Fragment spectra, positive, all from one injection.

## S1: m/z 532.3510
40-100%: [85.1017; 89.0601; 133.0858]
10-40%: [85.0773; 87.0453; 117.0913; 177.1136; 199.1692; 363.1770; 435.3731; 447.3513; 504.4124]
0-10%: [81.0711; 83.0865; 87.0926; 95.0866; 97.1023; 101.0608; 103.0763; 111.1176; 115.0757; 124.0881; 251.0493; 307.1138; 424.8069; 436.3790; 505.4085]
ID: [M+NH4]+ of C24H50O9S; a weak lead is CCCCCCCCCCCCCCOCCOCCOCCOCCOCCOS(=O)(=O)O or something close to it. Class: Organic sulfuric acids and derivatives. A better scan would help confirm this. RT 387 s.
Peaks: 199.1692 C12H23O2+; 133.0858 C6H13O3+; 117.0913 C6H13O2+; 115.0757 C6H11O2+; 111.1176 C8H15+; 103.0763 C5H11O2+; 101.0608 C5H9O2+; 95.0866 C7H11+; 89.0601 C4H9O2+; 85.1017 C6H13+; 83.0865 C6H11+
Candidates for C24H50O9S [M+NH4]+, with the chance of each: CCCCCCCCCCCCCCOCCOCCOCCOCCOCCOS(=O)(=O)O (0.53); something else (0.47)

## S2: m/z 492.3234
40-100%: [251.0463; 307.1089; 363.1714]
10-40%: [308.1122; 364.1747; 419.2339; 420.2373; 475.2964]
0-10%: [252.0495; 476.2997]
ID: [M+NH4]+ of C28H43O4P; best candidate, uncertain: bis(2,4-ditert-butylphenyl) hydrogen phosphate, CC(C)(C)c1ccc(OP(=O)(O)Oc2ccc(C(C)(C)C)cc2C(C)(C)C)c(C(C)(C)C)c1. Class: Organic phosphoric acids and derivatives. RT 388 s.
Peaks: 475.2964 C28H44O4P+ (NH3 lost); 419.2339 C24H36O4P+ (C4H11N lost); 363.1714 C20H28O4P+; 307.1089 C16H20O4P+; 251.0463 C12H12O4P+
Candidates for C28H43O4P [M+NH4]+, with the chance of each: bis(2,4-ditert-butylphenyl) hydrogen phosphate, CC(C)(C)c1ccc(OP(=O)(O)Oc2ccc(C(C)(C)C)cc2C(C)(C)C)c(C(C)(C)C)c1 (0.64); bis(2,6-ditert-butylphenyl) hydrogen phosphate, CC(C)(C)c1cccc(C(C)(C)C)c1OP(=O)(O)Oc1c(C(C)(C)C)cccc1C(C)(C)C (0.04); bis(3,5-ditert-butylphenyl) hydrogen phosphate, CC(C)(C)c1cc(OP(=O)(O)Oc2cc(C(C)(C)C)cc(C(C)(C)C)c2)cc(C(C)(C)C)c1 (0.03); something else (0.29)

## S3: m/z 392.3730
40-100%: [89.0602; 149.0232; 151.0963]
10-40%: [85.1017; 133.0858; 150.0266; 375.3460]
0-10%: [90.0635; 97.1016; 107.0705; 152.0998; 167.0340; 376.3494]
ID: [M+NH4]+ of C22H46O4; a weak lead is 2-[2-(2-hexadecoxyethoxy)ethoxy]ethanol, CCCCCCCCCCCCCCCCOCCOCCOCCO or something close to it. RT 389 s.
Peaks: 375.3460 C22H47O4+ (NH3 lost); 151.0963 C6H15O4+; 107.0705 C4H11O3+; 97.1016 C7H13+; 85.1017 C6H13+
Candidates for C22H46O4 [M+NH4]+, with the chance of each: 2-[2-(2-hexadecoxyethoxy)ethoxy]ethanol, CCCCCCCCCCCCCCCCOCCOCCOCCO (0.50); something else (0.50)

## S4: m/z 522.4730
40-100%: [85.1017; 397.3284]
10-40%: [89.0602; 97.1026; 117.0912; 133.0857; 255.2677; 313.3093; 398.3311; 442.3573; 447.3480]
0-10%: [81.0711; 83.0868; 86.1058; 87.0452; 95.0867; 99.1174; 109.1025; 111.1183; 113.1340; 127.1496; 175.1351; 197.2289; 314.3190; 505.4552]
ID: Ion C29H64NO6+, likely [M+NH4]+ of C29H60O6; structure open. A better scan would help confirm this. RT 390 s.
Peaks: 255.2677 C17H35O+; 117.0912 C6H13O2+; 99.1174 C7H15+; 85.1017 C6H13+
Candidates for C29H60O6 [M+NH4]+, with the chance of each: CCCCCCCCCCCCCCOCC(C)OCC(C)OCC(C)OCC(C)OCC(C)O (in silico) (0.13); something else (0.87)

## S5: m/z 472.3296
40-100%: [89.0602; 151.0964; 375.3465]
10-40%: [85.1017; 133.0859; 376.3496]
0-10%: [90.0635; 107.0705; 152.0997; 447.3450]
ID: [M+NH4]+ of C22H46O7S; a weak lead is 2-[2-(2-hexadecoxyethoxy)ethoxy]ethyl hydrogen sulfate, CCCCCCCCCCCCCCCCOCCOCCOCCOS(=O)(=O)O or something close to it. Class: Organic sulfuric acids and derivatives. RT 391 s.
Peaks: 375.3465 C22H47O4+ (H3NO3S lost); 151.0964 C6H15O4+; 133.0859 C6H13O3+; 107.0705 C4H11O3+; 89.0602 C4H9O2+; 85.1017 C6H13+
Candidates for C22H46O7S [M+NH4]+, with the chance of each: 2-[2-(2-hexadecoxyethoxy)ethoxy]ethyl hydrogen sulfate, CCCCCCCCCCCCCCCCOCCOCCOCCOS(=O)(=O)O (0.65); something else (0.35)

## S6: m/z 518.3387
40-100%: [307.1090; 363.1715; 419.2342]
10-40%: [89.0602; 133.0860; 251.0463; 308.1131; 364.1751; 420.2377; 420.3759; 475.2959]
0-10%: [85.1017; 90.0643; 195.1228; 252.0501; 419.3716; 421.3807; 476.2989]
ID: Ion formula probably C30H49NO4P+. RT 391 s.
Peaks: 475.2959 C28H44O4P+ (C2H5N lost); 419.2342 C24H36O4P+ (C6H13N lost); 363.1715 C20H28O4P+; 307.1090 C16H20O4P+; 251.0463 C12H12O4P+; 85.1017 C6H13+

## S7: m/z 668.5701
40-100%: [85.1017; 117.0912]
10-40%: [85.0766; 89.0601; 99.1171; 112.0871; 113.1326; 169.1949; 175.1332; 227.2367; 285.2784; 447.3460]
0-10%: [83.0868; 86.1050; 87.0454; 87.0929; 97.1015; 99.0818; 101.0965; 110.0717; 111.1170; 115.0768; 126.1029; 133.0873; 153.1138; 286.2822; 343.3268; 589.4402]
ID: Ion C36H78NO9+, likely [M+NH4]+ of C36H74O9; structure open. A better scan would help confirm this. RT 392 s.
Peaks: 285.2784 C18H37O2+; 227.2367 C15H31O+; 175.1332 C9H19O3+; 169.1949 C12H25+; 117.0912 C6H13O2+; 113.1326 C8H17+; 111.1170 C8H15+; 101.0965 C6H13O+; 99.1171 C7H15+; 97.1015 C7H13+; 85.1017 C6H13+

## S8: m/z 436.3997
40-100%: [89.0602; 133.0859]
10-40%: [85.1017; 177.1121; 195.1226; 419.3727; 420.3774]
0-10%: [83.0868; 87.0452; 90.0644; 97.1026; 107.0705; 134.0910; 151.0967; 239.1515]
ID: Likely 2-[2-[2-(2-hexadecoxyethoxy)ethoxy]ethoxy]ethanol, CCCCCCCCCCCCCCCCOCCOCCOCCOCCO or a close isomer (C24H50O5, [M+NH4]+). Class: Organooxygen compounds. RT 392 s.
Peaks: 419.3727 C24H51O5+ (NH3 lost); 195.1226 C8H19O5+; 151.0967 C6H15O4+; 107.0705 C4H11O3+; 85.1017 C6H13+
Candidates for C24H50O5 [M+NH4]+, with the chance of each: 2-[2-[2-(2-hexadecoxyethoxy)ethoxy]ethoxy]ethanol, CCCCCCCCCCCCCCCCOCCOCCOCCOCCO (0.72); something else (0.28)

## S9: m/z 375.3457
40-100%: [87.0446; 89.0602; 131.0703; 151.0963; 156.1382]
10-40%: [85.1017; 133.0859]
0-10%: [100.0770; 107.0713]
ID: [M+H]+ of C22H46O4; a weak lead is 2-[2-(2-hexadecoxyethoxy)ethoxy]ethanol, CCCCCCCCCCCCCCCCOCCOCCOCCO or something close to it. Class: Organooxygen compounds. RT 393 s.
Peaks: 151.0963 C6H15O4+; 131.0703 C6H11O3+; 107.0713 C4H11O3+; 87.0446 C4H7O2+; 85.1017 C6H13+
Candidates for C22H46O4 [M+H]+, with the chance of each: 2-[2-(2-hexadecoxyethoxy)ethoxy]ethanol, CCCCCCCCCCCCCCCCOCCOCCOCCO (0.67); something else (0.33)

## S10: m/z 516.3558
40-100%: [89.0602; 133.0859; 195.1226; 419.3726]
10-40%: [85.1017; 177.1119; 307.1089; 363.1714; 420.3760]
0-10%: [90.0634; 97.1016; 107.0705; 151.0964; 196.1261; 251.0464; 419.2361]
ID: [M+NH4]+ of C24H50O8S; a weak lead is CCCCCCCCCCCCCCCCOCCOCCOCCOCCOS(=O)(=O)O or something close to it. Class: Organic sulfuric acids and derivatives. RT 393 s.
Peaks: 419.3726 C24H51O5+ (H3NO3S lost); 195.1226 C8H19O5+; 177.1119 C8H17O4+; 151.0964 C6H15O4+; 133.0859 C6H13O3+; 107.0705 C4H11O3+; 97.1016 C7H13+; 89.0602 C4H9O2+; 85.1017 C6H13+
Candidates for C24H50O8S [M+NH4]+, with the chance of each: CCCCCCCCCCCCCCCCOCCOCCOCCOCCOS(=O)(=O)O (0.61); something else (0.39)

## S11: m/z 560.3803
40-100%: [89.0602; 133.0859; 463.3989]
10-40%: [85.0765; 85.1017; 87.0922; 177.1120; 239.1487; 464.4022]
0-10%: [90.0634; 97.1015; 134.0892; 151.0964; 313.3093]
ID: [M+NH4]+ of C26H54O9S; a weak lead is CCCCCCCCCCCCCCCCOCCOCCOCCOCCOCCOS(=O)(=O)O or something close to it. RT 393 s.
Peaks: 463.3989 C26H55O6+ (H3NO3S lost); 313.3093 C20H41O2+; 239.1487 C10H23O6+; 177.1120 C8H17O4+; 151.0964 C6H15O4+; 133.0859 C6H13O3+; 97.1015 C7H13+; 89.0602 C4H9O2+; 85.1017 C6H13+
Candidates for C26H54O9S [M+NH4]+, with the chance of each: CCCCCCCCCCCCCCCCOCCOCCOCCOCCOCCOS(=O)(=O)O (0.55); CCCCCCCCC(CCCCCC)COCCOCCOCCOCCOCCOS(=O)(=O)O (0.05); something else (0.40)

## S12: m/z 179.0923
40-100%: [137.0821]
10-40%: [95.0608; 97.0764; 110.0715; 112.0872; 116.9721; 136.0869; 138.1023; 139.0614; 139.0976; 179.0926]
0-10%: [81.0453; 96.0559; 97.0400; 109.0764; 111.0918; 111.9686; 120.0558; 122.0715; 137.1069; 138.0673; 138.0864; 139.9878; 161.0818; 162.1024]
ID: Ion C8H11N4O+, likely [M+H]+ of C8H10N4O; structure open. RT 394 s.
Peaks: 179.0926 precursor; 161.0818 C8H9N4+ (H2O lost); 139.0614 C5H7N4O+ (C3H4 lost); 138.0673 C6H8N3O+ (C2H3N lost); 137.0821 C6H9N4+ (C2H2O lost); 136.0869 C7H10N3+ (HNCO lost); 122.0715 C6H8N3+ (C2H3NO lost); 120.0558 C6H6N3+ (C2H5NO lost); 112.0872 C5H10N3+ (C3HNO lost); 111.0918 C6H11N2+ (C2N2O lost); 110.0715 C5H8N3+ (C3H3NO lost); 109.0764 C6H9N2+ (C2H2N2O lost); 97.0764 C5H9N2+ (C3H2N2O lost); 97.0400 C4H5N2O+ (C4H6N2 lost); 96.0559 C4H6N3+ (C4H5NO lost); 95.0608 C5H7N2+ (C3H4N2O lost); 81.0453 C4H5N2+ (C4H6N2O lost)

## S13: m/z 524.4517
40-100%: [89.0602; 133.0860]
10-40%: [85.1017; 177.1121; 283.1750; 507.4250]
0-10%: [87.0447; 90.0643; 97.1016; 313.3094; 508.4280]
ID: [M+NH4]+ of C28H58O7; a weak lead is CCCCCCCCCCCCCCCCOCCOCCOCCOCCOCCOCCO or something close to it. Class: Organooxygen compounds. RT 396 s.
Peaks: 507.4250 C28H59O7+ (NH3 lost); 283.1750 C12H27O7+; 97.1016 C7H13+; 87.0447 C4H7O2+; 85.1017 C6H13+
Candidates for C28H58O7 [M+NH4]+, with the chance of each: CCCCCCCCCCCCCCCCOCCOCCOCCOCCOCCOCCO (0.57); something else (0.43)

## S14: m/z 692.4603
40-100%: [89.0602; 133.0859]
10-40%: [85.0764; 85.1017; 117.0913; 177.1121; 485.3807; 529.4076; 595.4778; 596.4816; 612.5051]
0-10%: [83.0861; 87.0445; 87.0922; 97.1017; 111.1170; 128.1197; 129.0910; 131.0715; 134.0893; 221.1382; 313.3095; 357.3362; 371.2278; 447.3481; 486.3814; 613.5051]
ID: Ion formula probably C35H66NO12+. The call may need more than this one scan. RT 396 s.
Peaks: 371.2278 C16H35O9+; 357.3362 C22H45O3+; 313.3095 C20H41O2+; 221.1382 C10H21O5+; 177.1121 C8H17O4+; 133.0859 C6H13O3+; 129.0910 C7H13O2+; 117.0913 C6H13O2+; 111.1170 C8H15+; 97.1017 C7H13+; 89.0602 C4H9O2+; 87.0445 C4H7O2+; 85.1017 C6H13+; 83.0861 C6H11+
Candidates for C35H62O12 [M+NH4]+, with the chance of each: CCCCCCCCc1ccc(OCCOCCOCCOCCOCCOCCOCCOCCOCCOCCC(=O)O)cc1 (0.10); CCCCCCCCc1ccc(OCCOCCOCCOCCOCCOCCOCCOCCOCCOCC(=O)OC)cc1 (0.03); something else (0.87)

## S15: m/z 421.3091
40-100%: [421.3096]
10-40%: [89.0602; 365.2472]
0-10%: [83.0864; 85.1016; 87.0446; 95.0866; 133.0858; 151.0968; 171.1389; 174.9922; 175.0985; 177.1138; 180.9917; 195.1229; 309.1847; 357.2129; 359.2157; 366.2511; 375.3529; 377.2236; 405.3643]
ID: Neutral losses: C4H8 to 365.2472. Small ions: 89.0602 C4H9O2+, 87.0446 C4H7O2+, 85.1016 C6H13+. RT 396 s.

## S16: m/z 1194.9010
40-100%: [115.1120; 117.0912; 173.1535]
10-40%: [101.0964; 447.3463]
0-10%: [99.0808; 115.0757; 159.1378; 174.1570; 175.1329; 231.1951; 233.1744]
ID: Small ions: 117.0912 C6H13O2+, 115.1120 C7H15O+, 115.0757 C6H11O2+, 101.0964 C6H13O+. RT 396 s.

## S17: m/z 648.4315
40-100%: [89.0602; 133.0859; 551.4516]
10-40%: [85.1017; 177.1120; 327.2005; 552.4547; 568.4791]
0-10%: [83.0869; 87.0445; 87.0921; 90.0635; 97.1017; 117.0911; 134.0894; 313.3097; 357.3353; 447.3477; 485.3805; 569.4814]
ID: [M+NH4]+ of C30H62O11S; a weak lead is CCCCCCCCCCCCCCCCOCCOCCOCCOCCOCCOCCOCCOS(=O)(=O)O or something close to it. RT 397 s.
Peaks: 551.4516 C30H63O8+ (H3NO3S lost); 357.3353 C22H45O3+; 313.3097 C20H41O2+; 177.1120 C8H17O4+; 133.0859 C6H13O3+; 117.0911 C6H13O2+; 97.1017 C7H13+; 89.0602 C4H9O2+; 87.0445 C4H7O2+; 85.1017 C6H13+
Candidates for C30H62O11S [M+NH4]+, with the chance of each: CCCCCCCCCCCCCCCCOCCOCCOCCOCCOCCOCCOCCOS(=O)(=O)O (0.51); something else (0.49)

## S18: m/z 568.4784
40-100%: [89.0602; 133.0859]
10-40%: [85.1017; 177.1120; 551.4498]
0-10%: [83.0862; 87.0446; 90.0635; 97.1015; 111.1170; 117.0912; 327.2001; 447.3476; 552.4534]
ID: [M+NH4]+ of C30H62O8; a weak lead is CCCCCCCCCCCCCCCCOCCOCCOCCOCCOCCOCCOCCO or something close to it. RT 397 s.
Peaks: 551.4498 C30H63O8+ (NH3 lost); 117.0912 C6H13O2+; 111.1170 C8H15+; 97.1015 C7H13+; 87.0446 C4H7O2+; 85.1017 C6H13+; 83.0862 C6H11+
Candidates for C30H62O8 [M+NH4]+, with the chance of each: CCCCCCCCCCCCCCCCOCCOCCOCCOCCOCCOCCOCCO (0.70); something else (0.30)

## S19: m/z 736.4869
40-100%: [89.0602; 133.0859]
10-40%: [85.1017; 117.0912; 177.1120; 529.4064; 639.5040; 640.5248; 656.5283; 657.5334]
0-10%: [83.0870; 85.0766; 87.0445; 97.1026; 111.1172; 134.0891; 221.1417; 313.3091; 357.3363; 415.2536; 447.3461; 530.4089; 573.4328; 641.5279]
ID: [M+NH4]+ of C34H70O13S; a weak lead is CCCCCCCCCCCCCCCCOCCOCCOCCOCCOCCOCCOCCOCCOCCOS(=O)(=O)O or something close to it. RT 398 s.
Peaks: 639.5040 C34H71O10+ (H3NO3S lost); 415.2536 C18H39O10+; 357.3363 C22H45O3+; 313.3091 C20H41O2+; 177.1120 C8H17O4+; 133.0859 C6H13O3+; 117.0912 C6H13O2+; 111.1172 C8H15+; 89.0602 C4H9O2+; 87.0445 C4H7O2+; 85.1017 C6H13+
Candidates for C34H70O13S [M+NH4]+, with the chance of each: CCCCCCCCCCCCCCCCOCCOCCOCCOCCOCCOCCOCCOCCOCCOS(=O)(=O)O (0.56); something else (0.44)

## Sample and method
Listed for the study as a whole: Homo sapiens, environmental samples
Acquired on: Orbitrap (Q-Exactive)
Study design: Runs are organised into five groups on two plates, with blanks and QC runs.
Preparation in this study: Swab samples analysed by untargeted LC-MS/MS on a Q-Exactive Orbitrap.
Sample: material: swab
